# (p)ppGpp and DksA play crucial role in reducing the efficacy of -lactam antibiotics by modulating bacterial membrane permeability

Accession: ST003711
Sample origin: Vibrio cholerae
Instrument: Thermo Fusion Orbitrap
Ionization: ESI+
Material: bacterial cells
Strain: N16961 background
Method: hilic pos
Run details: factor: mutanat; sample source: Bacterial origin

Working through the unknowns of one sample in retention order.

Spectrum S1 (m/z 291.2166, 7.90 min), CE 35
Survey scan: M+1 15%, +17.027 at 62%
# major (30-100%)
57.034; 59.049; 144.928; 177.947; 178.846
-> Best ion formula, uncertain: C15H31O5+. Some main peaks are unassigned, so the spectrum may be mixed.

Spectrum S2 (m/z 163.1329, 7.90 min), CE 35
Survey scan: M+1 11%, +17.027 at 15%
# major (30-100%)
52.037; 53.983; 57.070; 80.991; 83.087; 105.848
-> Best ion formula, uncertain: C8H19O3+. Some main peaks are unassigned, so the spectrum may be mixed.

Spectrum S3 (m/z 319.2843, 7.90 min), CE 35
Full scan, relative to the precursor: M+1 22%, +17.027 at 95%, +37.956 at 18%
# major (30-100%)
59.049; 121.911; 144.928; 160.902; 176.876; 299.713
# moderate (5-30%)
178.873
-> Best ion formula, uncertain: C18H39O4+. This ion alone may not settle the call. Some main peaks are unassigned, so the spectrum may be mixed.

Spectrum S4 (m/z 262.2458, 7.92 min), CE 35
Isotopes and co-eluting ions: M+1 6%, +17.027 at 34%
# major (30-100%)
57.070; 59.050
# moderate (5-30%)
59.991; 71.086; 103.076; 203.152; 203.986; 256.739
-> Likely formula C15H32O3 ([M+H]+, ion C15H33O3+). Likely class: Organooxygen compounds. What was isolated is the M+1 isotope of that ion. Estimated probability 0.90.

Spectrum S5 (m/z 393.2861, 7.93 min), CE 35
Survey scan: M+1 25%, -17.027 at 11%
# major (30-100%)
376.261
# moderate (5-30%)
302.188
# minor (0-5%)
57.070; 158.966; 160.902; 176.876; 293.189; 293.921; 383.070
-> [M+NH4]+ of C21H33N3O3; a weak lead is CC(C)(C)C(=O)Nc1cc(NC(=O)C(C)(C)C)cc(NC(=O)C(C)(C)C)c1 or something close to it. Likely class: Benzene and substituted derivatives. Estimated probability 0.51.
Peaks:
  57.070: C4H9+
  293.189: C16H25N2O3+
  376.261: C21H34N3O3+ (NH3 lost)
Ranked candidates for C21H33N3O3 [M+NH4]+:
  CC(C)(C)C(=O)Nc1cc(NC(=O)C(C)(C)C)cc(NC(=O)C(C)(C)C)c1, p=42%
  not listed, p=58%

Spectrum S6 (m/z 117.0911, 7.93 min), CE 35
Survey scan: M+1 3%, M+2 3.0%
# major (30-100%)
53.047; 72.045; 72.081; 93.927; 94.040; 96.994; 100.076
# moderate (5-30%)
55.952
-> Best ion formula, uncertain: C6H13O2+. May be an in-source fragment. Some main peaks are unassigned, so the spectrum may be mixed.

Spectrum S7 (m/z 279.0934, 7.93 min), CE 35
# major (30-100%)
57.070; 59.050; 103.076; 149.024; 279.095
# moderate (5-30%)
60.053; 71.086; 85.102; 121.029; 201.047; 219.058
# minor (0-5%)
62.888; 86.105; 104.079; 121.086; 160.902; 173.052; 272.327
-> Best ion formula, uncertain: C18H16OP+. The spectrum may be mixed.

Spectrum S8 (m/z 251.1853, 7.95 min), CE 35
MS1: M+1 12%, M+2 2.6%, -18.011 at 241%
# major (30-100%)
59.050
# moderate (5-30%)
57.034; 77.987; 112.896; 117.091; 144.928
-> [M+H]+ of C12H26O5; a weak lead is Tetrapropylene glycol, CC(O)COC(C)COC(C)COC(C)CO or something close to it. Estimated probability 0.51.
Peaks:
  57.034: C3H5O+
  59.050: C3H7O+
  117.091: C6H13O2+
Ranked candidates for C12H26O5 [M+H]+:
  Tetrapropylene glycol, CC(O)COC(C)COC(C)COC(C)CO, p=32%
  CC(O)COCC(C)OC(C)COCC(C)O, p=7%
  1-[2-[2-(2-hydroxypropoxy)propoxy]propoxy]propan-2-ol, CC(O)COCC(C)OCC(C)OCC(C)O, p=6%
  3-[3-[3-(3-hydroxypropoxy)propoxy]propoxy]propan-1-ol, OCCCOCCCOCCCOCCCO, p=4%
  not listed, p=51%

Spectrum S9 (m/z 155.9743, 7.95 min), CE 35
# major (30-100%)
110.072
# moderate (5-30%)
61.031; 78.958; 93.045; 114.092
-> Unknown.

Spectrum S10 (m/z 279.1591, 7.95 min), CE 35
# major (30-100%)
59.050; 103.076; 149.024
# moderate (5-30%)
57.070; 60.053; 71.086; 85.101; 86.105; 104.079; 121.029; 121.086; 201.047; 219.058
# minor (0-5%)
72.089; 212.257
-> Likely formula C16H22O4 ([M+H]+, ion C16H23O4+). Likely class: Benzene and substituted derivatives. Estimated probability 0.78. The spectrum may be mixed.
Peaks:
  57.070: C4H9+
  59.050: C3H7O+
  71.086: C5H11+
  85.101: C6H13+
  103.076: C5H11O2+
  121.029: C7H5O2+
  121.086: C5H13O3+
  149.024: C8H5O3+
Ranked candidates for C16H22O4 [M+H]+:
  Octyl hydrogen phthalate, CCCCCCCCOC(=O)c1ccccc1C(=O)O, p=16%
  Diisobutyl phthalate, CC(C)COC(=O)c1ccccc1C(=O)OCC(C)C, p=8%
  Dibutyl phthalate, CCCCOC(=O)c1ccccc1C(=O)OCCCC, p=6%
  not listed, p=70%

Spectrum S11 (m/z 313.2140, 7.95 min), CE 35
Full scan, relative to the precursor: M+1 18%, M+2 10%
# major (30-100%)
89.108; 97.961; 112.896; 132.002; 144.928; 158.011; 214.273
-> Ion formula C16H34KO3+; adduct and structure open. This ion alone may not settle the call. Some main peaks are unassigned, so the spectrum may be mixed.

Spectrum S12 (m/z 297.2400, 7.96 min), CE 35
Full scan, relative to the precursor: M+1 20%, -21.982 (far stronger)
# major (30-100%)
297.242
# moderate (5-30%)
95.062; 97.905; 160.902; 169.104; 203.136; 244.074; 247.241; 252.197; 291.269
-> Ion formula C16H34NaO3+; adduct and structure open. This ion alone may not settle the call. Some main peaks are unassigned, so the spectrum may be mixed.

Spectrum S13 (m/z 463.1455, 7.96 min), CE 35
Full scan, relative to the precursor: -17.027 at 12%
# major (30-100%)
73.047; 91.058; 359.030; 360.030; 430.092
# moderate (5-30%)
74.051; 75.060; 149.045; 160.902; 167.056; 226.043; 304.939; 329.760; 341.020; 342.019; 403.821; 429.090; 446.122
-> Reads as siloxane background ion. Estimated probability 0.95.

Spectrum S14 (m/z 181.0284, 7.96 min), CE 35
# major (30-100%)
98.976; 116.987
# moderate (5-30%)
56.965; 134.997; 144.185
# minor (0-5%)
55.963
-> Reads as inorganic or metal-containing ion. Estimated probability 0.80. The spectrum may be mixed.

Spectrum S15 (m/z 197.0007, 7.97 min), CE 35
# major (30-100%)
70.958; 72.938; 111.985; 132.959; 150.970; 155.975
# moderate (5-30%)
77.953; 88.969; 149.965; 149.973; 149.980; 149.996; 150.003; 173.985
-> Reads as inorganic or metal-containing ion. Estimated probability 0.80. The spectrum may be mixed.

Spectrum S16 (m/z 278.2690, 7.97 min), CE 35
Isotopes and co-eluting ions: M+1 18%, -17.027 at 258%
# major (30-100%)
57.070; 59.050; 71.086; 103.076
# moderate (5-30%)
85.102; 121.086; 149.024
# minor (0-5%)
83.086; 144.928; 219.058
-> [M+NH4]+ of C15H32O3; a weak lead is 1-[2-(2-methoxyethoxy)ethoxy]decane, CCCCCCCCCCOCCOCCOC or something close to it. Estimated probability 0.52.
Peaks:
  57.070: C4H9+
  59.050: C3H7O+
  71.086: C5H11+
  85.102: C6H13+
  103.076: C5H11O2+
  121.086: C5H13O3+
Ranked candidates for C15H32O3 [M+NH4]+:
  1-[2-(2-methoxyethoxy)ethoxy]decane, CCCCCCCCCCOCCOCCOC, p=52%
  2-(1-decoxypropan-2-yloxy)ethanol, CCCCCCCCCCOCC(C)OCCO, p=4%
  not listed, p=44%

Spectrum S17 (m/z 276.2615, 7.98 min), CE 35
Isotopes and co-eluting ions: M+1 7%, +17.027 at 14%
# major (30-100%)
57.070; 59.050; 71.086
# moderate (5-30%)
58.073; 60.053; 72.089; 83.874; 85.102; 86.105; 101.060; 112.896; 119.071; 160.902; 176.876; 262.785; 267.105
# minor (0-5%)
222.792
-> Likely formula C16H34O3 ([M+H]+, ion C16H35O3+). What was isolated is the M+1 isotope of that ion. Estimated probability 0.92.

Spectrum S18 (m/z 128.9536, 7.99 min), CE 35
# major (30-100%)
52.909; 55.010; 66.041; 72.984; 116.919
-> Reads as inorganic or metal-containing ion. Estimated probability 0.65.

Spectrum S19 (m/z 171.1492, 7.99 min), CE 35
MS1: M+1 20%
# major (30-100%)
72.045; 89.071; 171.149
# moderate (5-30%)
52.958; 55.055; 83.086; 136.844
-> Likely formula C9H18N2O ([M+H]+, ion C9H19N2O+). Estimated probability 0.88.
Peaks:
  55.055: C4H7+
  72.045: C3H6NO+ (C6H13N lost)
  83.086: C6H11+ (C3H8N2O lost)
  89.071: C3H9N2O+ (C6H10 lost)
  171.149: precursor
Ranked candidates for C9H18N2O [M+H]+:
  3-Cyclohexyl-1,1-dimethylurea, CN(C)C(=O)NC1CCCCC1, p=14%
  not listed, p=86%

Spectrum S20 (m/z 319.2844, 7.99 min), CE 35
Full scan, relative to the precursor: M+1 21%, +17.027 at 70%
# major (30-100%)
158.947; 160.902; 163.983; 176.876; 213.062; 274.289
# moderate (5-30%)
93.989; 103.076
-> Best ion formula, uncertain: C18H39O4+. This ion alone may not settle the call. Some main peaks are unassigned, so the spectrum may be mixed.

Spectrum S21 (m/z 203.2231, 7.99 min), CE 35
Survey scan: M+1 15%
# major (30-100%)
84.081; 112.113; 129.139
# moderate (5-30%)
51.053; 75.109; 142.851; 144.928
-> Ion formula C10H27N4+; adduct and structure open. Some main peaks are unassigned, so the spectrum may be mixed.

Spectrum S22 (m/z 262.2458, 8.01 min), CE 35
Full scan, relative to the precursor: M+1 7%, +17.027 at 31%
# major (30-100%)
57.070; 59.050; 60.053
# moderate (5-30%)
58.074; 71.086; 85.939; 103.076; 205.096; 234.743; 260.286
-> Likely formula C15H32O3 ([M+H]+, ion C15H33O3+). What was isolated is the M+1 isotope of that ion. Estimated probability 0.90.

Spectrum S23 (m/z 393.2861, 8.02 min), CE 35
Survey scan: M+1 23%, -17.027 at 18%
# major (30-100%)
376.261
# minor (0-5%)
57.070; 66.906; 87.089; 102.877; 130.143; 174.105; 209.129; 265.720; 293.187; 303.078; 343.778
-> Best ion formula, uncertain: C21H37N4O3+. Estimated probability 0.85.
Peaks:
  57.070: C4H9+
  209.129: C11H17N2O2+
  376.261: C21H34N3O3+ (NH3 lost)

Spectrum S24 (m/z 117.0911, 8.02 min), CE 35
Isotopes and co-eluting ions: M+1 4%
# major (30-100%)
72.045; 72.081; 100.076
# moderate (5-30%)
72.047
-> Likely formula C6H12O2 ([M+H]+, ion C6H13O2+). Some main peaks are unassigned, so the spectrum may be mixed.

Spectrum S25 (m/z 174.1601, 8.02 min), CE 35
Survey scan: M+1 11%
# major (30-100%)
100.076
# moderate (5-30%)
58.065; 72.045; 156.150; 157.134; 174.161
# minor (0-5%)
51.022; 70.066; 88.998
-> [M+H]+ of C8H19N3O; best candidate, uncertain: N-[3-(3-aminopropylamino)propyl]acetamide, CC(=O)NCCCNCCCN. Estimated probability 0.52.
Peaks:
  51.022: C4H3+
  58.065: C3H8N+
  70.066: C4H8N+
  72.045: C3H6NO+
  100.076: C5H10NO+ (C3H10N2 lost)
  156.150: C8H18N3+ (H2O lost)
  157.134: C8H17N2O+ (NH3 lost)
  174.161: precursor
Ranked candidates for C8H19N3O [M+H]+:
  N-[3-(3-aminopropylamino)propyl]acetamide, CC(=O)NCCCNCCCN, p=52%
  not listed, p=48%
